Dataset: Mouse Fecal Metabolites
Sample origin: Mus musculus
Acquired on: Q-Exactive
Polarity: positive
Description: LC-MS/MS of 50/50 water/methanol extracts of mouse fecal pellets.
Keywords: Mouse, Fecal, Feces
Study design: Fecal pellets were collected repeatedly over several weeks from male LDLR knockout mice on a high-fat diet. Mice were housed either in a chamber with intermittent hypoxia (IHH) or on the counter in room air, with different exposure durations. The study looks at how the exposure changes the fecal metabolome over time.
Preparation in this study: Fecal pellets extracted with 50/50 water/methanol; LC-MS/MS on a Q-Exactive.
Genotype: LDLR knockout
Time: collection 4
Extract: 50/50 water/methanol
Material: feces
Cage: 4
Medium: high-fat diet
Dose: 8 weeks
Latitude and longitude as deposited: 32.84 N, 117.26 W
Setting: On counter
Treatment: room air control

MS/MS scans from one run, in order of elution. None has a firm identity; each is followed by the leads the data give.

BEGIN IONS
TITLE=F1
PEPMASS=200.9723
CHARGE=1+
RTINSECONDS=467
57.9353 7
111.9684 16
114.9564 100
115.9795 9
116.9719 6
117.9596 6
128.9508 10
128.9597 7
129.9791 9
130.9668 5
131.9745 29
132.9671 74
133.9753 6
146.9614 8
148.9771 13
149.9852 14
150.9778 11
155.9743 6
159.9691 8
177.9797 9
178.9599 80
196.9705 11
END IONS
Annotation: Likely inorganic or metal-containing ion. Confidence 0.80.

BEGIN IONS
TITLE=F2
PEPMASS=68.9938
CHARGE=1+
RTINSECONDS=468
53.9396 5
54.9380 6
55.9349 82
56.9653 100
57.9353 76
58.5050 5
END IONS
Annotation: Likely inorganic or metal-containing ion. Confidence 0.80.

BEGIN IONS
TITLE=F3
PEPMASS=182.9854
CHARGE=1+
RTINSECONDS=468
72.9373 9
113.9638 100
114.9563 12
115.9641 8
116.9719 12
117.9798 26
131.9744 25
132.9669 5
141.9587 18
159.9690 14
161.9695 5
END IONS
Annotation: Likely inorganic or metal-containing ion. Confidence 0.80.

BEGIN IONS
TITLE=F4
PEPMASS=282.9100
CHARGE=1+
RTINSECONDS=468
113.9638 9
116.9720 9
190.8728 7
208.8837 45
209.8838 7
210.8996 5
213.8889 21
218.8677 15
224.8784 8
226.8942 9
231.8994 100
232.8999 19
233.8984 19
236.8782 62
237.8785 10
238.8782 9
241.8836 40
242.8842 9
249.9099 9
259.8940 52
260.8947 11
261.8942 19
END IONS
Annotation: Likely inorganic or metal-containing ion. Confidence 0.80.

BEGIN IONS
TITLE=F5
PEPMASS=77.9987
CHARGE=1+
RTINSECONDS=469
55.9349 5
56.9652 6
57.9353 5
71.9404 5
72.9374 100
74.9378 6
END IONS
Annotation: Likely inorganic or metal-containing ion. Confidence 0.80.

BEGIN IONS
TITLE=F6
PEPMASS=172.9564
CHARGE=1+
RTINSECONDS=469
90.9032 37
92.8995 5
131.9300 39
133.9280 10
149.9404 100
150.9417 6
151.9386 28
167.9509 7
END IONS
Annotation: Likely inorganic or metal-containing ion. Confidence 0.80.

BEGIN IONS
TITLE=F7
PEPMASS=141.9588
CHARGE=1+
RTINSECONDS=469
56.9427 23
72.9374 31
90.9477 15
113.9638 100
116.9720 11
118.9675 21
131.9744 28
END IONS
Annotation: Likely inorganic or metal-containing ion. Confidence 0.80.

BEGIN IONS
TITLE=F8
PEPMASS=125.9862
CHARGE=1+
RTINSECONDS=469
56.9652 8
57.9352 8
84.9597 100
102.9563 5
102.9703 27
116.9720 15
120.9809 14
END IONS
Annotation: Likely inorganic or metal-containing ion. Confidence 0.80.

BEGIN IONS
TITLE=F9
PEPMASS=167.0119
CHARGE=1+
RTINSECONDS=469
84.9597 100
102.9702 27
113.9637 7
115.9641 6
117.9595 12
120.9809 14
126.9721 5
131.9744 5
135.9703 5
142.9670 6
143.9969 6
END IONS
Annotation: Likely inorganic or metal-containing ion. Confidence 0.80.

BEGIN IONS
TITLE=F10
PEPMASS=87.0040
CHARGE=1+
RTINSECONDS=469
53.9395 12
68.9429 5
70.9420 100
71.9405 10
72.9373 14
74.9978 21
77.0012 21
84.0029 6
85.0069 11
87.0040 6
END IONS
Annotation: Likely inorganic or metal-containing ion. A better scan would help confirm this. Confidence 0.78.

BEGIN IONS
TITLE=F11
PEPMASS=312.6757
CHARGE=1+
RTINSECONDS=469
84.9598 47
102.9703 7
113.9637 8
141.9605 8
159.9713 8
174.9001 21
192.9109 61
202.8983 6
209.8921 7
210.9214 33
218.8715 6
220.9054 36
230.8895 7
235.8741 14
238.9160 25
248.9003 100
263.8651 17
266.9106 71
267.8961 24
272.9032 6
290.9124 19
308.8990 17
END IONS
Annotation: Likely inorganic or metal-containing ion. Confidence 0.80.

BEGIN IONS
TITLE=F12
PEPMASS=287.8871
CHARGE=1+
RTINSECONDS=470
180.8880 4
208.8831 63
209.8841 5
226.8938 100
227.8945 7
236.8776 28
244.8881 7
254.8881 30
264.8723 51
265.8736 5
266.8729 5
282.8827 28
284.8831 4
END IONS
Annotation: Likely inorganic or metal-containing ion. Confidence 0.80.

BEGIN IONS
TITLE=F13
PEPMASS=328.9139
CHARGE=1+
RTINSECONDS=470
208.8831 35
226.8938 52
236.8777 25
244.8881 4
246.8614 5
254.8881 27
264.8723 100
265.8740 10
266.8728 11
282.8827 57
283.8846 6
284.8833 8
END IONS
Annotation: Likely inorganic or metal-containing ion. Confidence 0.80.

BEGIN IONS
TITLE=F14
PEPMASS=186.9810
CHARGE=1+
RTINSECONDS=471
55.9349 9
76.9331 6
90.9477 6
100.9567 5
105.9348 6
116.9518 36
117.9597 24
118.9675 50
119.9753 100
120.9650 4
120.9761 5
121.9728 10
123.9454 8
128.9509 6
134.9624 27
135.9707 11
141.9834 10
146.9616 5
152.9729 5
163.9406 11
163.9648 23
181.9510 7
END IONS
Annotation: Likely inorganic or metal-containing ion. Confidence 0.80.

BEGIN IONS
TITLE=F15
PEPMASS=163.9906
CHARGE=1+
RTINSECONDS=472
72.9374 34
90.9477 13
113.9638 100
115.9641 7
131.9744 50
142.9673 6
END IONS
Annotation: Likely inorganic or metal-containing ion. Confidence 0.80.

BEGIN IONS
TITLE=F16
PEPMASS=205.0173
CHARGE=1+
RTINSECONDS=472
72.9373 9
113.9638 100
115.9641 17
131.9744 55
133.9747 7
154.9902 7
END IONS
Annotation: Likely inorganic or metal-containing ion. Confidence 0.80.

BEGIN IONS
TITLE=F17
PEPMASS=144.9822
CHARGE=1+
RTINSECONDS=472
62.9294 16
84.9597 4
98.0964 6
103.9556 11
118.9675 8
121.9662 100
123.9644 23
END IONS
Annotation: Likely inorganic or metal-containing ion. Confidence 0.80.

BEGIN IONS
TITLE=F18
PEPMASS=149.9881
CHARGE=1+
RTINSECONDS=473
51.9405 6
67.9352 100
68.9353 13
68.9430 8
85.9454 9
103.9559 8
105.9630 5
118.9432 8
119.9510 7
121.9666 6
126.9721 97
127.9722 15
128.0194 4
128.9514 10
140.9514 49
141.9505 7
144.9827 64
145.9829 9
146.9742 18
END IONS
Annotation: Likely inorganic or metal-containing ion. Confidence 0.80.

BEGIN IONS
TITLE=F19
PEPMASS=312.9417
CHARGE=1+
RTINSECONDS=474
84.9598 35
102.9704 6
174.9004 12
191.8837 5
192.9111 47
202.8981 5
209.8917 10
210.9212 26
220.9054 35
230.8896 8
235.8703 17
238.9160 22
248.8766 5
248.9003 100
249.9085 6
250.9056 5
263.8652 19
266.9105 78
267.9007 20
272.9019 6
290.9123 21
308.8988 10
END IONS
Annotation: Likely inorganic or metal-containing ion. Confidence 0.80.

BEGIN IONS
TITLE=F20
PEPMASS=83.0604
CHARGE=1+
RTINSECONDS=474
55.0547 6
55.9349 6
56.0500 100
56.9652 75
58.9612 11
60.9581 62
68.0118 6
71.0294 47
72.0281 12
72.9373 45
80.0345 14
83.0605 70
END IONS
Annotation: The ion is C4H7N2+. A better scan would help confirm this. Much of the strong signal is not assigned to this ion.

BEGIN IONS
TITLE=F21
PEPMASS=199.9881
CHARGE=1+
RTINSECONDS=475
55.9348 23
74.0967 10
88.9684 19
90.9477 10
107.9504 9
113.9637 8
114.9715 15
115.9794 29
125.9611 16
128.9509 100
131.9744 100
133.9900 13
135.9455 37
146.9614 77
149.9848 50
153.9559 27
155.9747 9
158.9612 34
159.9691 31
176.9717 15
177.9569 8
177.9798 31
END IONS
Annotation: Likely inorganic or metal-containing ion. Confidence 0.80.

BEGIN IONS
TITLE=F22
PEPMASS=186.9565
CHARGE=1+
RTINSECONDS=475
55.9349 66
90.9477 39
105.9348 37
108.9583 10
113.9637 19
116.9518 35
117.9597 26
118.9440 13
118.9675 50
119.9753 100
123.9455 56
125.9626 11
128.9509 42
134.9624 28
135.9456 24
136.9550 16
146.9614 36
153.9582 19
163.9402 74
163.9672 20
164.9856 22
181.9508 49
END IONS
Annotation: Likely inorganic or metal-containing ion. Confidence 0.80.
